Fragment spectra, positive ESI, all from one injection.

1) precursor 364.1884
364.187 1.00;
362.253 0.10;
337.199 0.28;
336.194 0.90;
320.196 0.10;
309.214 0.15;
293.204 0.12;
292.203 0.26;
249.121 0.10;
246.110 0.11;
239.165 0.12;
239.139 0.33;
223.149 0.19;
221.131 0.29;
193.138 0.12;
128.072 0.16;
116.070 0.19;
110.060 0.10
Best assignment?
Composition C18H26N3O5+; not identified further. A better scan would help confirm this. (p = 0.90). Eluted at 209 s.
Peak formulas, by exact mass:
  110.060 C6H8NO+
  116.070 C5H10NO2+
  128.072 C6H10NO2+
  223.149 C17H19+
  239.139 C12H19N2O3+
  239.165 C14H23O3+
  246.110 C9H16N3O5+
  292.203 C16H26N3O2+ (C2O3 lost)
  320.196 C17H26N3O3+ (CO2 lost)
  336.194 C17H26N3O4+ (CO lost)
  364.187 C18H26N3O5+ precursor

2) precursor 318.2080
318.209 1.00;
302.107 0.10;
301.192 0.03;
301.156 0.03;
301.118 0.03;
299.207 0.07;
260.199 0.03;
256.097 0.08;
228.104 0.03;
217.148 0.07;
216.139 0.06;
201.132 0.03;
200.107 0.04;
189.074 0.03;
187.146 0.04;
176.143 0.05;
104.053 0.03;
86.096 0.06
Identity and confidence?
Tentative composition C19H28NO3+. A better scan would help confirm this. Eluted at 209 s.

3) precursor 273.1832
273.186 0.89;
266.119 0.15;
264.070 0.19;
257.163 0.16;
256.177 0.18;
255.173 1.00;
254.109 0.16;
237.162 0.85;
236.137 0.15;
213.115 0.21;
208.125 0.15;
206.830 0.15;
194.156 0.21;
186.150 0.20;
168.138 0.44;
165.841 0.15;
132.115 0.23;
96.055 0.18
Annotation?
Precursor loses H2O to 255.173, 2 H2O to 237.162. Candidate ion formulas, none certain: C13H25N2O4+ 0.21. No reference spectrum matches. Eluted at 210 s.

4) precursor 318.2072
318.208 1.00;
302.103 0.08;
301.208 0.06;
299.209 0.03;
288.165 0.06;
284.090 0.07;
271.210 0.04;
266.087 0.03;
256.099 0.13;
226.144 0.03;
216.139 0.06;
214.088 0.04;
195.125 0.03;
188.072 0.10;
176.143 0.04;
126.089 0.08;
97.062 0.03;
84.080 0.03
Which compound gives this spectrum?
Tentative composition C19H28NO3+. A better scan would help confirm this. Eluted at 210 s.

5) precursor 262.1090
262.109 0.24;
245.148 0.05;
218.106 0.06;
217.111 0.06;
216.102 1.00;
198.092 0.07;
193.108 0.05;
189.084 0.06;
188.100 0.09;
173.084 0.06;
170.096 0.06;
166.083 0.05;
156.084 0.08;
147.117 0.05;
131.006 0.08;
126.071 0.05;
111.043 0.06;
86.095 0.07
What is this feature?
Tentative composition C14H16NO4+. (p = 0.57). Eluted at 211 s.
Peak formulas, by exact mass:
  111.043 C6H7O2+
  147.117 C11H15+
  170.096 C12H12N+ (C2H4O4 lost)
  198.092 C13H12NO+ (CH2O2 + H2O lost)
  216.102 C13H14NO2+ (CH2O2 lost)
  262.109 C14H16NO4+ precursor

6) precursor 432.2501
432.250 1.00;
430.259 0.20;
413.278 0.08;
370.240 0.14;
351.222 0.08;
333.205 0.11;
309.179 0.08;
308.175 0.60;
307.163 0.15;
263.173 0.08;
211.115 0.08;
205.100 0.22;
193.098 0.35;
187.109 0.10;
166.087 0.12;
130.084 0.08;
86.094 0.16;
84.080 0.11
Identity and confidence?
Tentative composition C23H34N3O5+. Another ion of the same compound would help confirm this. (p = 0.63). Eluted at 211 s.
Peak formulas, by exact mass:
  84.080 C5H10N+
  166.087 C9H12NO2+
  187.109 C8H15N2O3+
  193.098 C10H13N2O2+
  205.100 C16H13+
  307.163 C16H23N2O4+
  333.205 C20H29O4+ (C3H5N3O lost)
  432.250 C23H34N3O5+ precursor

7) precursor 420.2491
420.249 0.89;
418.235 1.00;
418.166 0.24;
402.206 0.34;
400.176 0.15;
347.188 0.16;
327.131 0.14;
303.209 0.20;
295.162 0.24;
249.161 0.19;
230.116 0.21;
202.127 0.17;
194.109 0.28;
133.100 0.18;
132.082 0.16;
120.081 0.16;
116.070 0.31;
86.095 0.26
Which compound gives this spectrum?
Small ions: 120.081 C8H10N+, 116.070 C5H10NO2+. Possible markers: 120.081 (phenylalanine immonium). No formula scored well. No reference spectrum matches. Eluted at 212 s.

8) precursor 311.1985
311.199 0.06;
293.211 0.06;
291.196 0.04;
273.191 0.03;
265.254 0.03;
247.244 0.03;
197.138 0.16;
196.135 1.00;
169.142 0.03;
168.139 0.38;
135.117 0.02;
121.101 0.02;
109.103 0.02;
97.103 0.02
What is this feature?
C16H27N2O4+; most likely C16H26N2O4 as [M+H]+. No structure assigned. Likely class: Carboxylic acids and derivatives. (p = 0.80). Eluted at 213 s.
Peak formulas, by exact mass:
  168.139 C10H18NO+
  196.135 C11H18NO2+
  311.199 C16H27N2O4+ precursor
Ranked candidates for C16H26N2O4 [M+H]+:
  13% CC(C)(C)CC(=O)N1CCCC1C(=O)N1CCC(C(=O)O)C1
  6% CCCCCC(=O)N1CCCC1C(=O)N1CCCC1C(=O)O (in silico)
  81% none of these

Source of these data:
Species: Mus musculus
Instrument: maXis
Genotype: Cd8a knockout
Material: feces
Health: NASH, obesity, CD8KO
Strain: C57Bl/6
Antibiotics: none
Treatment: high-fat diet
Method: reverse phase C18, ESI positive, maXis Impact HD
Time: 6 months
Extract: ethanol-water (9:1)
Data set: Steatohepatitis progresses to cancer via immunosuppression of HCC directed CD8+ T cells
